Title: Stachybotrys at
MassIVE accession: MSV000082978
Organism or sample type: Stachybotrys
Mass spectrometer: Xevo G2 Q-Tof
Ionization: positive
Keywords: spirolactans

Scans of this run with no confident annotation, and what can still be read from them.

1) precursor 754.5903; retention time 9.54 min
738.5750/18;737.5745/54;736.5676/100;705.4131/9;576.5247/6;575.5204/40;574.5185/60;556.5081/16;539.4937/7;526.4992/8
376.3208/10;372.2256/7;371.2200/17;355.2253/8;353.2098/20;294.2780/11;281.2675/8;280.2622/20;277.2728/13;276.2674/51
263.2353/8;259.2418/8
Losses from the precursor: H2O to 736.5676, C6H12O6 to 574.5185. Ion C43H80NO9+, likely [M+H]+ of C43H79NO9; structure open.

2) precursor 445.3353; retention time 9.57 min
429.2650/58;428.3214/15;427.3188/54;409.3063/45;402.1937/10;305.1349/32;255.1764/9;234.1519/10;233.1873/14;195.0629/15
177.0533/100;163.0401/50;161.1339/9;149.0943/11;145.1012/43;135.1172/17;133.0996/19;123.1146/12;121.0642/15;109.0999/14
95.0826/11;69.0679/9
Losses from the precursor: H2O to 427.3188. Ion formula probably C28H45O4+. Another ion of the same compound would help confirm this.

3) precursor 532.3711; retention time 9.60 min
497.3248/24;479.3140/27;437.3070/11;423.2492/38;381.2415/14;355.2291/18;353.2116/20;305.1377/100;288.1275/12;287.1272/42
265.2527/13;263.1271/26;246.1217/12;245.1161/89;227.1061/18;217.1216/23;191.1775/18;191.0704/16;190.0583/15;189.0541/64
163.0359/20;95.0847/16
By mass alone: 95.0847 C7H11+.

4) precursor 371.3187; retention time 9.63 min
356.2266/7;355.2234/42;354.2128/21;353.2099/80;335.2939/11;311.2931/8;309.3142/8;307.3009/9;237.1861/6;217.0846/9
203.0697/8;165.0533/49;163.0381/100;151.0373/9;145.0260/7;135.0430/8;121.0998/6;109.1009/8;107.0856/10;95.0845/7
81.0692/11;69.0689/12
Losses from the precursor: 2 H2O to 335.2939. Fragments: 335.2939 C22H39O2+, 81.0692 C6H9+, 69.0689 C5H9+. Ion formula probably C22H43O4+.

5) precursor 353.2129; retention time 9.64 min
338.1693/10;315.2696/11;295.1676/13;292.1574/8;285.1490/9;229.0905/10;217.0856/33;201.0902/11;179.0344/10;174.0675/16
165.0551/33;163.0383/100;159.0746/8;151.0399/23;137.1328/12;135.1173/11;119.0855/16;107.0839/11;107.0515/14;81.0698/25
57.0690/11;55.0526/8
By mass alone: 137.1328 C10H17+, 135.1173 C10H15+, 119.0855 C9H11+, 81.0698 C6H9+, 57.0690 C4H9+. Tentative formulas, best first: C21H30NaO3+, score 0.21.

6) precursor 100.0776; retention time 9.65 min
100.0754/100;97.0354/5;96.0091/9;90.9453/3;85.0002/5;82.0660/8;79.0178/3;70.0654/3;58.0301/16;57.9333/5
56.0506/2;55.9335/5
Losses from the precursor: H2O to 82.0660, CH2O to 70.0654, C3H6 to 58.0301. By mass alone: 82.0660 C5H8N+, 70.0654 C4H8N+. Possible markers: 70.0654 (proline immonium).

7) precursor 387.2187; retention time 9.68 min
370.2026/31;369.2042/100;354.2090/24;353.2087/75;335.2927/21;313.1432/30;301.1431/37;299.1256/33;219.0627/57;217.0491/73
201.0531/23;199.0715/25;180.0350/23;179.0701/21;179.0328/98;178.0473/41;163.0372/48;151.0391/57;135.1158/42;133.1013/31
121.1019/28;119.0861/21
Losses from the precursor: H2O to 369.2042. Ion C23H31O5+, likely [M+H]+ of C23H30O5; structure open.
Possible structures for C23H30O5 [M+H]+ (probability): Stachybotrydial, CC1CCC2C(C)(C)C(O)CCC2(C)C12Cc1c(O)cc(C=O)c(C=O)c1O2, p=0.20; Stachybotrane A, CC1CCC2C(C)(C)C(O)CCC2(C)C12Cc1c(O)cc3c(c1O2)COC3=O, p=0.08; Stachartin B, CC1CCC2C(C)(C)C(O)CCC2(C)C12Cc1c(O)cc3c(c1O2)C(=O)OC3, p=0.06; Phomoarcherin A, CC12CCC3C(C)(C)C(O)CCC3(C)C1Cc1c(O)cc3c(c1O2)COC3=O, p=0.05; CC(C)=CCCC(C)=CCCC1(C)Oc2c(C=O)c(C=O)cc(O)c2CC1O, p=0.05; something else, p=0.56

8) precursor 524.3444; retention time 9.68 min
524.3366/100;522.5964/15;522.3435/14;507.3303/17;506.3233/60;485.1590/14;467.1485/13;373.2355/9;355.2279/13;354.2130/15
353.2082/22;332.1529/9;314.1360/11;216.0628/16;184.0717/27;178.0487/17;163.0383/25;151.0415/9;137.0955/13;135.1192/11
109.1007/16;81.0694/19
By mass alone: 109.1007 C8H13+, 81.0694 C6H9+.

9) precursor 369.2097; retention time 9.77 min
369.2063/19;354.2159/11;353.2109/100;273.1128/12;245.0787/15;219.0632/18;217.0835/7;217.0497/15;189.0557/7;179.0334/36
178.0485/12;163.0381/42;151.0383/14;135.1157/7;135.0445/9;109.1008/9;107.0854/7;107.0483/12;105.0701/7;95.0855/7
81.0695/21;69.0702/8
Ion formula C23H29O4+; adduct and structure open.

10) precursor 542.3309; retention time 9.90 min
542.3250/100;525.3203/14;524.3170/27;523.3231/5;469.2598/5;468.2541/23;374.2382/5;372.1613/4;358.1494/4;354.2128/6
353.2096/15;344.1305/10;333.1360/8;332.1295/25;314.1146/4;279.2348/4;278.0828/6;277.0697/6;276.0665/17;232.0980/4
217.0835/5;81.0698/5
Losses from the precursor: H2O to 524.3170. By mass alone: 81.0698 C6H9+.

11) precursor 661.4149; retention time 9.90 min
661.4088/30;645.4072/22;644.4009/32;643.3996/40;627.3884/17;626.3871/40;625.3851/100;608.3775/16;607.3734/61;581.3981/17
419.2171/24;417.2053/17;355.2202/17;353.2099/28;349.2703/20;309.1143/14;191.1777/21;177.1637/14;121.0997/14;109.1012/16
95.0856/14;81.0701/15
Losses from the precursor: H2O to 643.3996, 2 H2O to 625.3851, 3 H2O to 607.3734. By mass alone: 109.1012 C8H13+, 95.0856 C7H11+, 81.0701 C6H9+.

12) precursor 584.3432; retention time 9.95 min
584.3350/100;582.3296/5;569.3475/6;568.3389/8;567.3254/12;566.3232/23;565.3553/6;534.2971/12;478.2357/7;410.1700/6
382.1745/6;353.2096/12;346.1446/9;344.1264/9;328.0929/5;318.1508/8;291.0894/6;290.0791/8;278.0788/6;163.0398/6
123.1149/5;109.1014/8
By mass alone: 109.1014 C8H13+.

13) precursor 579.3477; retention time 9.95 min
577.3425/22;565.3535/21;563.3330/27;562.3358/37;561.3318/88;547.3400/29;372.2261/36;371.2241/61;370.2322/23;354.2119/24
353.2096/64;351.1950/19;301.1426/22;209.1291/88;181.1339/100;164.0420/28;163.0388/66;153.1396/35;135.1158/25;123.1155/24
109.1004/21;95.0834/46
Losses from the precursor: H2O to 561.3318. By mass alone: 109.1004 C8H13+.

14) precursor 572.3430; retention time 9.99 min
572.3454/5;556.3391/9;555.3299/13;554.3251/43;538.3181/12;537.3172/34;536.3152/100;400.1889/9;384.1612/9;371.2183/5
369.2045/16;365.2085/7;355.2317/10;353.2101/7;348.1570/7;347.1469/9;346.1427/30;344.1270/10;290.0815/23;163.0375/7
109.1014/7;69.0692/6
Losses from the precursor: H2O to 554.3251, 2 H2O to 536.3152. Main product ions: 554.3251 C36H44NO4+, 536.3152 C36H42NO3+. Ion formula probably C36H46NO5+.

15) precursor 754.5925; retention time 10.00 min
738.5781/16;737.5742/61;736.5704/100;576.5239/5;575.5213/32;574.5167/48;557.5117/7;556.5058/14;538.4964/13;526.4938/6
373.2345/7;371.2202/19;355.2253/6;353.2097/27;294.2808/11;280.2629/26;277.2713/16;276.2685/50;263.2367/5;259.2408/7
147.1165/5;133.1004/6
Losses from the precursor: H2O to 736.5704. Ion C43H80NO9+, likely [M+H]+ of C43H79NO9; structure open.

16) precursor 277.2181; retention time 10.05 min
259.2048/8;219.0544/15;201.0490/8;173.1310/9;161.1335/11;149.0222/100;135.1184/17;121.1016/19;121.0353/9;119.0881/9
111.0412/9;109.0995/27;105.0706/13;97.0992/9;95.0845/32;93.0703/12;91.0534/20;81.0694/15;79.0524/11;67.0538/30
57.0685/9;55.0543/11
Ion formula C18H29O2+; adduct and structure open. Some main peaks are unassigned, so the spectrum may be mixed.

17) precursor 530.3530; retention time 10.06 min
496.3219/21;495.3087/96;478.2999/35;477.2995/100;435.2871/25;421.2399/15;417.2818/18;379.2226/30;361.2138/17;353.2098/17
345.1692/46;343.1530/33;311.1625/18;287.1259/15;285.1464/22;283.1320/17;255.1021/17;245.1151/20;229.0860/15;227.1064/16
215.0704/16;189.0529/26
Losses from the precursor: H2O + NH3 to 495.3087. Fragments: 495.3087 C31H43O5+, 477.2995 C31H41O4+. Ion formula probably C31H48NO6+.

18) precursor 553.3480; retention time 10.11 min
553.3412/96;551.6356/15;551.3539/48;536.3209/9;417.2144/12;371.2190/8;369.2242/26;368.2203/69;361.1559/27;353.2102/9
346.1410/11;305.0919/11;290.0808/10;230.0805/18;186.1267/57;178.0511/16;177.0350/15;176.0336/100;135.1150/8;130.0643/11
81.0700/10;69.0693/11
By mass alone: 130.0643 C9H8N+, 81.0700 C6H9+, 69.0693 C5H9+. Tentative formulas, best first: C28H49N4O5S+, score 0.20.

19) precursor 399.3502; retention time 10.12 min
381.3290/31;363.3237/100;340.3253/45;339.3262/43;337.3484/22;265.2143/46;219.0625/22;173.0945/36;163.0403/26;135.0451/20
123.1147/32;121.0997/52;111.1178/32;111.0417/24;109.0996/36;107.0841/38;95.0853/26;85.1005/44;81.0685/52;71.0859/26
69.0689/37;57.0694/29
Losses from the precursor: 2 H2O to 363.3237, C2H4O2 to 339.3262. Ion formula probably C24H47O4+. This scan alone may not settle the call.

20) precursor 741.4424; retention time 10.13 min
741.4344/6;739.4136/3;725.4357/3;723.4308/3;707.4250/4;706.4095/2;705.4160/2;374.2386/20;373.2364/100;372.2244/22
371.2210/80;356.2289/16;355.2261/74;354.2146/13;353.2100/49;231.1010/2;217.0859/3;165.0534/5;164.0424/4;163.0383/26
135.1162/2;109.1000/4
Ion formula probably C46H61O8+. Another ion of the same compound would help confirm this.

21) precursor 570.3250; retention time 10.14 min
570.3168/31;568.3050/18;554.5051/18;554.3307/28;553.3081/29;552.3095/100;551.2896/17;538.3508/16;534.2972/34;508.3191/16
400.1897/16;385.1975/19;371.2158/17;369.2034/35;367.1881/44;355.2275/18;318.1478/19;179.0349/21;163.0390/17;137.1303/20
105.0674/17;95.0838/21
Losses from the precursor: H2O to 552.3095, 2 H2O to 534.2972.

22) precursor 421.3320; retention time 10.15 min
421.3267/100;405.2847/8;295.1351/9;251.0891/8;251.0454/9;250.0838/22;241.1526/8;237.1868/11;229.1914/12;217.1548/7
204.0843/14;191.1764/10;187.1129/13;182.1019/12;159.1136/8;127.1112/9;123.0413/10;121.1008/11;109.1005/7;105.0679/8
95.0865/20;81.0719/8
Ion formula probably C24H46NaO4+. Another ion of the same compound would help confirm this.
